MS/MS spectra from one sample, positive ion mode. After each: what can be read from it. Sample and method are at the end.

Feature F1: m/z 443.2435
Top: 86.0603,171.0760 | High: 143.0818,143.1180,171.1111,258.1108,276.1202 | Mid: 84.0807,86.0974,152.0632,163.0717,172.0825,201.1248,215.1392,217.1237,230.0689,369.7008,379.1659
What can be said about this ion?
Fragments with one fitting formula: 171.0760 C7H11N2O3+, 86.0603 C4H8NO+, 84.0807 C5H10N+. Commonly read as 84.0807 (lysine or pipecolate immonium), though other structures fit. Observed at 1.8 min.

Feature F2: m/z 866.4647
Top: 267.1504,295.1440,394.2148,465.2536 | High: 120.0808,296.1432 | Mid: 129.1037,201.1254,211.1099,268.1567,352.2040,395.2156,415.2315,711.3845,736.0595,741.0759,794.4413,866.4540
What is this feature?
Fragments with one fitting formula: 120.0808 C8H10N+. Commonly read as 120.0808 (phenylalanine immonium), though other structures fit. Observed at 2.9 min.

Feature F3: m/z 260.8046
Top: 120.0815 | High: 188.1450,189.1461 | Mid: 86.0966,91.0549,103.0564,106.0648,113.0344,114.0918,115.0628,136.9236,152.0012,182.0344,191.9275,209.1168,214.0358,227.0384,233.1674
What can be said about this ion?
Unknown. Observed at 3.3 min.

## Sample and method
Species: Prevotella timonensis
MS platform: maXis
This injection: strain: Prevotella timonensis CRIS 5C_B1; material: bacterial culture; extract: methanol; method: polar C18 reverse phase, positive ESI, maXis Q-ToF; medium: fecal culture medium with bile salts; time: 72 h anaerobic incubation
Title: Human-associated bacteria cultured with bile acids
